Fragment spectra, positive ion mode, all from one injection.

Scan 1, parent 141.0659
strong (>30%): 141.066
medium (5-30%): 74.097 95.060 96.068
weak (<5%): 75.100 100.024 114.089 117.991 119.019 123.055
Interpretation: Likely formula C6H8N2O2 ([M+H]+, ion C6H9N2O2+). Estimated probability 0.71. Retention 0.3 min.
Fragment ions: m/z 141.066 precursor; m/z 123.055 C6H7N2O+ (H2O lost); m/z 95.060 C5H7N2+ (CH2O2 lost)
Chance of each structure for C6H8N2O2 [M+H]+: imidazole propionate, O=C(O)CCc1c[nH]cn1 (31%); other (69%)

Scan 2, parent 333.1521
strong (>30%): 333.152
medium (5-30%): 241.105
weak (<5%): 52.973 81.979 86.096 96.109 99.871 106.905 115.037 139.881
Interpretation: Low-mass fragments fit 86.096 C5H12N+. No formula scored well. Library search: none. Retention 0.4 min.

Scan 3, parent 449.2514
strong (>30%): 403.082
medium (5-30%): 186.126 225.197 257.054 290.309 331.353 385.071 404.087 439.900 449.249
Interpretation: Tentative composition C23H38NaO7+. Another ion of the same compound would help confirm this. Much of the strong signal is not assigned to this ion. Retention 3.8 min.

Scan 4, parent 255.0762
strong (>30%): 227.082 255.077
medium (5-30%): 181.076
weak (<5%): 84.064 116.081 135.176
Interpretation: Likely formula C14H10N2O3 ([M+H]+, ion C14H11N2O3+). Estimated probability 0.81. Retention 4.3 min.
Fragment ions: m/z 255.077 precursor; m/z 227.082 C13H11N2O2+ (CO lost); m/z 181.076 C12H9N2+ (C2H2O3 lost)

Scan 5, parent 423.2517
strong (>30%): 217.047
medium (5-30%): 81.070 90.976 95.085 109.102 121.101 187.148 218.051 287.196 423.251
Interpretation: Low-mass fragments fit 121.101 C9H13+, 109.102 C8H13+, 95.085 C7H11+, 81.070 C6H9+. No formula scored well. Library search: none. Retention 7.8 min.

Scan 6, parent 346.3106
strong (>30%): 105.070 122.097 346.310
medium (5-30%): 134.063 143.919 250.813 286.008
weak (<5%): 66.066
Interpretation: [M+H]+ of C23H39NO; a weak lead is N-(2-phenylethyl)pentadecanamide, CCCCCCCCCCCCCCC(=O)NCCc1ccccc1 or something close to it. Likely class: Fatty Acyls. Estimated probability 0.57. Retention 8.2 min.
Fragment ions: m/z 346.310 precursor; m/z 122.097 C8H12N+; m/z 105.070 C8H9+
Chance of each structure for C23H39NO [M+H]+: N-(2-phenylethyl)pentadecanamide, CCCCCCCCCCCCCCC(=O)NCCc1ccccc1 (57%); other (43%)

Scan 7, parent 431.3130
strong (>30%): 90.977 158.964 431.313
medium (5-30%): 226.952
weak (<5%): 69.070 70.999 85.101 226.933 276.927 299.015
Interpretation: Low-mass fragments fit 85.101 C6H13+, 69.070 C5H9+. No formula scored well. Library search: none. Retention 8.4 min.

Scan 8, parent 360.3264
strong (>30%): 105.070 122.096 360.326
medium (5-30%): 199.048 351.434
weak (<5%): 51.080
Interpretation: [M+H]+ of C24H41NO; a weak lead is C16 0 N-Acyl 2-phenylethylamine, CCCCCCCCCCCCCCCC(=O)NCCc1ccccc1 or something close to it. Likely class: Fatty Acyls. Estimated probability 0.63. Retention 8.6 min.
Fragment ions: m/z 360.326 precursor; m/z 122.096 C8H12N+; m/z 105.070 C8H9+
Chance of each structure for C24H41NO [M+H]+: C16 0 N-Acyl 2-phenylethylamine, CCCCCCCCCCCCCCCC(=O)NCCc1ccccc1 (63%); N-[(4-methylphenyl)methyl]hexadecanamide, CCCCCCCCCCCCCCCC(=O)NCc1ccc(C)cc1 (9%); other (28%)

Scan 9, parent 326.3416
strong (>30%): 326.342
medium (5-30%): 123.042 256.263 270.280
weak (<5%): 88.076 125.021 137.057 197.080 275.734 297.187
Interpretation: [M+H]+ of C21H43NO; a weak lead is N-(3-methylbutyl)hexadecanamide, CCCCCCCCCCCCCCCC(=O)NCCC(C)C or something close to it. Retention 8.7 min.

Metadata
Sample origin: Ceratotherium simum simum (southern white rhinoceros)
Mass spectrometer: Q Exactive
Study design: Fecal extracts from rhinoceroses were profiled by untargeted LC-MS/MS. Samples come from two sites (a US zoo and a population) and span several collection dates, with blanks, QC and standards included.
Extract: methanol-water (1:1)
Sex: male
Method: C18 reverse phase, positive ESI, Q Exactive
Health: healthy
Material: feces
Title: SD Zoo - Rhino fecal samples 2019
Tags: Rhino, fecal
